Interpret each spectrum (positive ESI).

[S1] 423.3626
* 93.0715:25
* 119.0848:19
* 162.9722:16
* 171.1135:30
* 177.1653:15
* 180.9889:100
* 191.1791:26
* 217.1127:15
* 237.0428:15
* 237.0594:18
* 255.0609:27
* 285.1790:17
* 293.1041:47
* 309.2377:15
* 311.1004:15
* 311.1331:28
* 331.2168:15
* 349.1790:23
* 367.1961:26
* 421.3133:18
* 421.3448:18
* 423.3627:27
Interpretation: Tentative composition C30H47O+. This ion alone may not settle the call. Some main peaks are unassigned, so the spectrum may be mixed. tR 7.6 min.

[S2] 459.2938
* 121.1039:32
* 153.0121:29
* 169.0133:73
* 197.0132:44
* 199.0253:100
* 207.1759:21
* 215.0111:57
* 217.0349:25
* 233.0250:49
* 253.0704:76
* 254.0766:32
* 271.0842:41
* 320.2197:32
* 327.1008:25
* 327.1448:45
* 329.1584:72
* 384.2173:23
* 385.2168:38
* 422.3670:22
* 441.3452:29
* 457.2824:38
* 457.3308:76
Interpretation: Tentative composition C24H43O8+. This scan alone may not settle the call. Some main peaks are unassigned, so the spectrum may be mixed. tR 7.5 min.

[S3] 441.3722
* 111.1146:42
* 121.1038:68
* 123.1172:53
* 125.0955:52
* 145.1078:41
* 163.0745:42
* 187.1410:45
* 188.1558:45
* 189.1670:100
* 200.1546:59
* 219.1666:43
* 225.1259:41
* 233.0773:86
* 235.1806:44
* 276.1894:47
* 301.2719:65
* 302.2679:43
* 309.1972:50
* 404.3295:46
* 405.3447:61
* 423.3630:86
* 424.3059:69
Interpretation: Tentative composition C30H49O2+. Some main peaks are unassigned, so the spectrum may be mixed. tR 7.6 min.

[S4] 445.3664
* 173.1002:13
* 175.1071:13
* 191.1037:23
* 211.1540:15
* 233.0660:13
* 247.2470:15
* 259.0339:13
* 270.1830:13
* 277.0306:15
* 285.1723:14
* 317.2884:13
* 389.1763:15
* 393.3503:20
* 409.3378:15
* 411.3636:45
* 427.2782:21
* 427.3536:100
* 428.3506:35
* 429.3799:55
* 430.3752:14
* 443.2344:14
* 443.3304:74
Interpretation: Tentative composition C29H49O3+. Some main peaks are unassigned, so the spectrum may be mixed. tR 7.6 min.

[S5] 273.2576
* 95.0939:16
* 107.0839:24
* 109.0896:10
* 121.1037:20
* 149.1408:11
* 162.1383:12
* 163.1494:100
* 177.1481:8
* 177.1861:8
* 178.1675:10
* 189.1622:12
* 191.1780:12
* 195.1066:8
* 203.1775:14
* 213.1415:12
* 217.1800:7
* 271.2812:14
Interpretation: Ranked ion formulas (unconfirmed): C20H33+ (39% of fragment height). Assuming C20H33+: main product ions: 203.1775 C15H23+, 191.1780 C14H23+, 189.1622 C14H21+, 163.1494 C12H19+, 107.0839 C8H11+. tR 7.5 min.

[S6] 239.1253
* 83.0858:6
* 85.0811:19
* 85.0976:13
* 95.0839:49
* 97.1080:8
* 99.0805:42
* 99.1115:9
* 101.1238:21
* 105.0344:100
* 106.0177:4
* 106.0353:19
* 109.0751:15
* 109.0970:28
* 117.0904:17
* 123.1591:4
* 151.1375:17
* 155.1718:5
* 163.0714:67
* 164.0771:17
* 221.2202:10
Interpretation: Ion formula C13H19O4+; adduct and structure open. This scan alone may not settle the call. tR 7.6 min.

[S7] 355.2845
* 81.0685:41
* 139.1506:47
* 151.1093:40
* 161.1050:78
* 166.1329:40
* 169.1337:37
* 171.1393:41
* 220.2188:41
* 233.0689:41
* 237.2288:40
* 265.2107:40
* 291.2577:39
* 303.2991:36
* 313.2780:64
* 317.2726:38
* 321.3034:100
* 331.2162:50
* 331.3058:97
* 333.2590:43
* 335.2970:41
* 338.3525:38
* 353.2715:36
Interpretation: Tentative composition C21H39O4+. This scan alone may not settle the call. Some main peaks are unassigned, so the spectrum may be mixed. tR 7.6 min.

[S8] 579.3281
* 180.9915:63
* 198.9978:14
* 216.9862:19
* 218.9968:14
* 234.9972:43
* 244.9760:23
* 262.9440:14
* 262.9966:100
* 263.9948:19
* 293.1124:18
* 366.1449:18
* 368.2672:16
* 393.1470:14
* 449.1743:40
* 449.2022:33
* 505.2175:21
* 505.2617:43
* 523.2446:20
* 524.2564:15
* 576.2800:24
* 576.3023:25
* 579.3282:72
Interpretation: Tentative composition C28H52O10P+. This scan alone may not settle the call. tR 7.5 min.

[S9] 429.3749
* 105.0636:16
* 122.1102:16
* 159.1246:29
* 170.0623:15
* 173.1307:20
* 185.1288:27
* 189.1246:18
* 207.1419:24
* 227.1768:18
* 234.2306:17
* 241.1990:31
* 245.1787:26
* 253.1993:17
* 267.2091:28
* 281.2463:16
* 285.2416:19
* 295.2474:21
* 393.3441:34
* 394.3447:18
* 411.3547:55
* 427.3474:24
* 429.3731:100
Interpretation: Tentative composition C29H49O2+. This scan alone may not settle the call. Some main peaks are unassigned, so the spectrum may be mixed. tR 7.6 min.

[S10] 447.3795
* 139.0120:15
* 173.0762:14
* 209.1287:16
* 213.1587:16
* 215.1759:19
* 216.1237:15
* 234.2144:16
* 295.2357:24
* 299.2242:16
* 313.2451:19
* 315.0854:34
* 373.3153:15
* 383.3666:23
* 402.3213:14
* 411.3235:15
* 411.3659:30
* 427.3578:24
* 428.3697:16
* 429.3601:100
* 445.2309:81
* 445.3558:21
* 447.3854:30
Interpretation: Tentative composition C29H51O3+. This scan alone may not settle the call. Some main peaks are unassigned, so the spectrum may be mixed. tR 7.6 min.

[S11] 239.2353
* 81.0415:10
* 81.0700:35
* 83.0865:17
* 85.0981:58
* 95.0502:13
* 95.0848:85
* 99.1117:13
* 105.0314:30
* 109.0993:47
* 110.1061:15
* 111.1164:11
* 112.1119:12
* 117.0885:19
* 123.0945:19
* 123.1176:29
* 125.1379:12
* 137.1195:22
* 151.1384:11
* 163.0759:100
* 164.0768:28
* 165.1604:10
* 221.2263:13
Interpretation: Tentative composition C16H31O+. Some main peaks are unassigned, so the spectrum may be mixed. tR 7.6 min.

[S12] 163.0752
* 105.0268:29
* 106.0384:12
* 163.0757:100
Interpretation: Ion formula C10H11O2+; adduct and structure open. This scan alone may not settle the call. tR 7.5 min.

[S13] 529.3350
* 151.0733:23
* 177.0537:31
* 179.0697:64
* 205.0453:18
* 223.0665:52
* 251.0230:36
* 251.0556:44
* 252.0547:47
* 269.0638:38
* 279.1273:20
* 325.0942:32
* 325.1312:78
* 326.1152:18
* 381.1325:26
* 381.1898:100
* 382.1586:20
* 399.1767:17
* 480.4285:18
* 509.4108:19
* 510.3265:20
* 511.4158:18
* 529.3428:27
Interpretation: Tentative composition C28H49O9+. This scan alone may not settle the call. Some main peaks are unassigned, so the spectrum may be mixed. tR 7.7 min.

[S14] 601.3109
* 109.1036:2
* 117.0858:4
* 118.0924:3
* 175.1319:2 (C9H19O3+)
* 179.0720:3 (C10H11O3+)
* 233.1736:4 (C12H25O4+)
* 244.1584:2
* 259.0338:6
* 261.1063:3
* 315.0918:12
* 316.0989:2
* 365.1389:7
* 369.1115:3 (C15H23NaO7P+)
* 471.1715:5 (C20H33NaO9P+ (C8H18O lost))
* 472.1611:3
* 499.2337:4
* 501.2552:2 (C23H43NaO8P+ (C5H8O2 lost))
* 527.2398:6 (C24H41NaO9P+ (C4H10O lost))
* 528.2340:3
* 545.2480:4 (C24H43NaO10P+ (C4H8 lost))
* 599.3177:2
* 601.3124:100 (precursor)
Interpretation: C28H51NaO10P+; most likely C28H51O10P as [M+Na]+. No structure assigned. This scan alone may not settle the call. tR 7.5 min.

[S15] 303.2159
* 89.0272:18
* 145.0859:100 (C7H13O3+ (C9H18O2 lost))
* 181.1102:19
* 201.1341:26
* 217.0309:10
* 235.0749:7
* 263.1054:7
Interpretation: C16H31O5+; most likely C16H30O5 as [M+H]+. No structure assigned. This scan alone may not settle the call. tR 7.5 min.
Candidates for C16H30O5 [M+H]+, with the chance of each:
- dibutyl 2-butoxybutanedioate, CCCCOC(=O)CC(OCCCC)C(=O)OCCCC (23%)
- bis(2-methylpropyl) 2-(2-methylpropoxy)butanedioate, CC(C)COC(=O)CC(OCC(C)C)C(=O)OCC(C)C (5%)
- none of these (72%)

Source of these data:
Organism: Homo sapiens
MS platform: maXis
Extract: 80% methanol
Clinical group: deceased
Treatment: decomposition of donor body outdoors
Method: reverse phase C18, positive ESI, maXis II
Material: skin swab
Project: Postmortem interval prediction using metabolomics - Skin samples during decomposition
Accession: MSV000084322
